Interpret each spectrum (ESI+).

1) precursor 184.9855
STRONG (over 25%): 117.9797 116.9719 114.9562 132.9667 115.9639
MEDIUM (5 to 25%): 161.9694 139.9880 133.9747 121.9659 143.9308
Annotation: Likely inorganic or metal-containing ion. Confidence 0.80. Elutes at 9.4 min.

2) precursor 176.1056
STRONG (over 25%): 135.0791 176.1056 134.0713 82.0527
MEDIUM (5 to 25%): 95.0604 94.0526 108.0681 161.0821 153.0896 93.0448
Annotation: By mass alone: 161.0821 C8H9N4+, 134.0713 C7H8N3+. Elutes at 9.0 min.

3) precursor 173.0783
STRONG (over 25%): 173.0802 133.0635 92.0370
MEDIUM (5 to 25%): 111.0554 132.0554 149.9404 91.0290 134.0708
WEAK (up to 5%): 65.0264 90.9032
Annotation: Likely inorganic or metal-containing ion. A better scan would help confirm this. Confidence 0.78. Elutes at 8.7 min.

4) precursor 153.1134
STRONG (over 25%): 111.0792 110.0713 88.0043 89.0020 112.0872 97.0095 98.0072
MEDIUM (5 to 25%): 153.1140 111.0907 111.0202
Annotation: Tentative composition C7H13N4+. Confidence 0.67. Elutes at 9.0 min.
Peaks: 110.0713: C5H8N3+ loss of C2H5N; 111.0907: C6H11N2+ loss of CH2N2; 112.0872: C5H10N3+ loss of C2H3N; 153.1140: C7H13N4+ (precursor)

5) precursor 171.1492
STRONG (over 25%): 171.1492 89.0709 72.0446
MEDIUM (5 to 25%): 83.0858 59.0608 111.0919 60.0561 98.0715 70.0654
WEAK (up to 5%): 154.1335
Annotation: [M+H]+ of C9H18N2O; a weak lead is 3-Cyclohexyl-1,1-dimethylurea, CN(C)C(=O)NC1CCCCC1 or something close to it. Confidence 0.56. Elutes at 8.8 min.
Structure candidates for C9H18N2O [M+H]+, most likely first: 0.47 3-Cyclohexyl-1,1-dimethylurea, CN(C)C(=O)NC1CCCCC1; 0.53 other
Peaks: 59.0608: C2H7N2+ loss of C7H12O; 70.0654: C4H8N+ loss of C5H11NO; 72.0446: C3H6NO+ loss of C6H13N; 83.0858: C6H11+ loss of C3H8N2O; 89.0709: C3H9N2O+ loss of C6H10; 111.0919: C6H11N2+ loss of C3H8O; 171.1492: C9H19N2O+ (precursor)

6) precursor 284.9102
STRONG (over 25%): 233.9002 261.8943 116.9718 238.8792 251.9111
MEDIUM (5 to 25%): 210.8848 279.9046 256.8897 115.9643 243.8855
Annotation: Likely inorganic or metal-containing ion. Confidence 0.80. Elutes at 8.8 min.

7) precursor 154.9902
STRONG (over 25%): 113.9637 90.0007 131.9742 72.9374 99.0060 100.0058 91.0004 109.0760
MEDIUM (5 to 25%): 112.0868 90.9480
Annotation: Reads as iron adduct ion (FeC4H7N2O+). Confidence 0.93. Elutes at 8.7 min.

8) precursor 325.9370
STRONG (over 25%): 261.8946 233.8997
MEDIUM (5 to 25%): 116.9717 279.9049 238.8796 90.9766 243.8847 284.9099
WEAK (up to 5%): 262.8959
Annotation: Likely inorganic or metal-containing ion. Confidence 0.80. Elutes at 8.9 min.

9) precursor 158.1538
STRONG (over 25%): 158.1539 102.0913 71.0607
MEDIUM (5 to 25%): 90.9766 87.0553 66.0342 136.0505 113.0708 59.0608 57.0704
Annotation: Ion C9H20NO+, likely [M+H]+ of C9H19NO; structure open. Elutes at 9.2 min.

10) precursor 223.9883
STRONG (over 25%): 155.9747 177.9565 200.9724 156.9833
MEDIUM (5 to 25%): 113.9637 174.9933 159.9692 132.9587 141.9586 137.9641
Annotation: Likely inorganic or metal-containing ion. Confidence 0.80. Elutes at 8.9 min.

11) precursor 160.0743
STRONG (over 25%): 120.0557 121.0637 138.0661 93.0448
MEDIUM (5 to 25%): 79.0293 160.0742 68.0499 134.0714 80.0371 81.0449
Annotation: By mass alone: 120.0557 C6H6N3+, 93.0448 C5H5N2+, 68.0499 C4H6N+. Elutes at 9.3 min.

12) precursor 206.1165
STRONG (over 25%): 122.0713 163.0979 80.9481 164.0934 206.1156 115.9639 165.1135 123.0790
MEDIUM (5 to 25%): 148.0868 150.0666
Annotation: By mass alone: 165.1135 C8H13N4+, 164.0934 C7H10N5+, 163.0979 C8H11N4+, 148.0868 C8H10N3+. Elutes at 9.4 min.

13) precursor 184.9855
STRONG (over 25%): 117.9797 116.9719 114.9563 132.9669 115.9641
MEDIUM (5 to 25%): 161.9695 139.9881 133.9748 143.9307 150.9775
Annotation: Likely inorganic or metal-containing ion. Confidence 0.80. Elutes at 8.9 min.

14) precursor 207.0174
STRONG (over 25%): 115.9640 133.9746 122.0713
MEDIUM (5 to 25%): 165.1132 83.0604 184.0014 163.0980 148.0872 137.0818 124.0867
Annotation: By mass alone: 83.0604 C4H7N2+. Elutes at 9.1 min.

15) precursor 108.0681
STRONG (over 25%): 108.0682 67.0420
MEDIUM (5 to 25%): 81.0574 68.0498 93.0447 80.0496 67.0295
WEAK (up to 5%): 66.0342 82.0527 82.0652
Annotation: Neutral losses: HCN to 81.0574. By mass alone: 93.0447 C5H5N2+, 80.0496 C5H6N+, 68.0498 C4H6N+, 67.0295 C3H3N2+, 66.0342 C4H4N+. Elutes at 9.3 min.

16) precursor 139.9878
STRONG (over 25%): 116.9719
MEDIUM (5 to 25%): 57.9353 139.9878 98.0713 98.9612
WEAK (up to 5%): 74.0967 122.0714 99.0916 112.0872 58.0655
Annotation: Reads as nickel adduct ion (NiC4H6N2+). Confidence 0.60. Elutes at 8.7 min.

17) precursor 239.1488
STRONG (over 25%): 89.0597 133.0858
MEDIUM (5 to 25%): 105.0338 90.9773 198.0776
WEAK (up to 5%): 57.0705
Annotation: [M+H]+ of C10H22O6; probably pentaethylene glycol, OCCOCCOCCOCCOCCO or a near isomer. Likely class: Organooxygen compounds. Confidence 0.83. Elutes at 9.0 min.
Structure candidates for C10H22O6 [M+H]+, most likely first: 0.49 pentaethylene glycol, OCCOCCOCCOCCOCCO; 0.51 other
Peaks: 57.0705: C4H9+ loss of C6H14O6; 89.0597: C4H9O2+ loss of C6H14O4; 105.0338: C7H5O+ loss of C3H18O5; 133.0858: C6H13O3+ loss of C4H10O3

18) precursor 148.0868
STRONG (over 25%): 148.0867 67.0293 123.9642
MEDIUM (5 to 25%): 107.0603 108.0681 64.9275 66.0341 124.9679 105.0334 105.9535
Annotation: Tentative composition C8H10N3+. Confidence 0.60. Elutes at 9.1 min.
Peaks: 66.0341: C4H4N+ loss of C4H6N2; 67.0293: C3H3N2+ loss of C5H7N; 107.0603: C6H7N2+ loss of C2H3N; 108.0681: C6H8N2+•; 148.0867: C8H10N3+ (precursor)

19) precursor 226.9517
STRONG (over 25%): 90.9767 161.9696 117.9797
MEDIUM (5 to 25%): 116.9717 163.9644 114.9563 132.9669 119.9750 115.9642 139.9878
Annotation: Likely inorganic or metal-containing ion. Confidence 0.80. Elutes at 9.2 min.

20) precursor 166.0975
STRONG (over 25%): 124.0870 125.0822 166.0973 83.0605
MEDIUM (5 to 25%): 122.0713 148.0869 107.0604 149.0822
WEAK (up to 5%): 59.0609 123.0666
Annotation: Ion C8H12N3O+, likely [M+H]+ of C8H11N3O; structure open. Confidence 0.88. Elutes at 9.3 min.
Structure candidates for C8H11N3O [M+H]+, most likely first: 0.09 N-(2,5-dimethylpyrimidin-4-yl)acetamide, CC(=O)Nc1nc(C)ncc1C (in silico); 0.04 CC(=O)Nc1cnc(C)nc1C (in silico); 0.04 CC(=O)Nc1nc(C)cnc1C (in silico); 0.83 other
Peaks: 83.0605: C4H7N2+ loss of C4H5NO; 107.0604: C6H7N2+ loss of C2H5NO; 122.0713: C6H8N3+ loss of C2H4O; 124.0870: C6H10N3+ loss of C2H2O; 148.0869: C8H10N3+ loss of H2O; 166.0973: C8H12N3O+ (precursor)

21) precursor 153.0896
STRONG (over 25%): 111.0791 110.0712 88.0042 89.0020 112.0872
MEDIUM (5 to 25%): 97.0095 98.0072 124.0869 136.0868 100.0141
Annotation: Neutral losses: C2H2O to 111.0791. By mass alone: 136.0868 C7H10N3+, 124.0869 C6H10N3+, 112.0872 C5H10N3+, 110.0712 C5H8N3+. Often a marker: 110.0712 (histidine immonium); isomers are possible. Elutes at 9.0 min.

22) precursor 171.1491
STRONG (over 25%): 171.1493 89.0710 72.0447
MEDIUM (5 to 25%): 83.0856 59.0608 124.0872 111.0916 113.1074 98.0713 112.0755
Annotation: Ion C9H19N2O+, likely [M+H]+ of C9H18N2O; structure open. Confidence 0.84. Elutes at 9.3 min.
Structure candidates for C9H18N2O [M+H]+, most likely first: 0.22 3-Cyclohexyl-1,1-dimethylurea, CN(C)C(=O)NC1CCCCC1; 0.78 other
Peaks: 59.0608: C2H7N2+ loss of C7H12O; 72.0447: C3H6NO+ loss of C6H13N; 83.0856: C6H11+ loss of C3H8N2O; 89.0710: C3H9N2O+ loss of C6H10; 111.0916: C6H11N2+ loss of C3H8O; 112.0755: C6H10NO+ loss of C3H9N; 113.1074: C6H13N2+ loss of C3H6O; 171.1493: C9H19N2O+ (precursor)

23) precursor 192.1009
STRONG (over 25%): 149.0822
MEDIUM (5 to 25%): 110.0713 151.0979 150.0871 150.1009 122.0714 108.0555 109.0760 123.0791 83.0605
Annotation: By mass alone: 151.0979 C7H11N4+, 149.0822 C7H9N4+, 122.0714 C6H8N3+, 83.0605 C4H7N2+. Elutes at 9.5 min.

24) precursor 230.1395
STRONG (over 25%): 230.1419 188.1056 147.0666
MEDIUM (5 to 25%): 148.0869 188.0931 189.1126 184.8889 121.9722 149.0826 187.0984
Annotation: Candidate ion formulas, none certain: C12H16N5+, score 0.32. Neutral losses: C3H6 to 188.0931. By mass alone: 148.0869 C8H10N3+, 147.0666 C7H7N4+. Elutes at 9.4 min.

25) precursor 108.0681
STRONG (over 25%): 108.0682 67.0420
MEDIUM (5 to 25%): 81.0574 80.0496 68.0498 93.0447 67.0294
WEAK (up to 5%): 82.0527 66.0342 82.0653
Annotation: Neutral losses: HCN to 81.0574. By mass alone: 93.0447 C5H5N2+, 80.0496 C5H6N+, 68.0498 C4H6N+, 67.0294 C3H3N2+, 66.0342 C4H4N+. Elutes at 8.8 min.

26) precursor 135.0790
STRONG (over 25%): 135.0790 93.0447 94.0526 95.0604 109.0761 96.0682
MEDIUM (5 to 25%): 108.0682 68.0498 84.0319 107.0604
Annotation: Neutral losses: HCN to 108.0682. By mass alone: 107.0604 C6H7N2+, 95.0604 C5H7N2+, 93.0447 C5H5N2+, 68.0498 C4H6N+. Elutes at 9.3 min.

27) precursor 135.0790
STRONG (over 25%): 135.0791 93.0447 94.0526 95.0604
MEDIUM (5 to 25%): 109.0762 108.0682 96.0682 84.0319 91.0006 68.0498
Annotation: Neutral losses: HCN to 108.0682. By mass alone: 95.0604 C5H7N2+, 93.0447 C5H5N2+, 68.0498 C4H6N+. Elutes at 8.8 min.

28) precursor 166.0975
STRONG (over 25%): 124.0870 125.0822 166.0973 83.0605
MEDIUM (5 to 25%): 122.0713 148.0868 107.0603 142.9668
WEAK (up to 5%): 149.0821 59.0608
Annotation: Ion C8H12N3O+, likely [M+H]+ of C8H11N3O; structure open. Confidence 0.88. Elutes at 8.8 min.
Structure candidates for C8H11N3O [M+H]+, most likely first: 0.09 N-(2,5-dimethylpyrimidin-4-yl)acetamide, CC(=O)Nc1nc(C)ncc1C (in silico); 0.04 CC(=O)Nc1cnc(C)nc1C (in silico); 0.04 CC(=O)Nc1nc(C)cnc1C (in silico); 0.83 other
Peaks: 83.0605: C4H7N2+ loss of C4H5NO; 107.0603: C6H7N2+ loss of C2H5NO; 122.0713: C6H8N3+ loss of C2H4O; 124.0870: C6H10N3+ loss of C2H2O; 148.0868: C8H10N3+ loss of H2O; 166.0973: C8H12N3O+ (precursor)

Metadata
Mass spectrometer: Q Exactive
Run type: blank
Method: C18 RP-UHPLC Q Exactive positive
Study: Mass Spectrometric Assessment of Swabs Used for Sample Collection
Tags: Swab, metabolomics, GNPS, feces
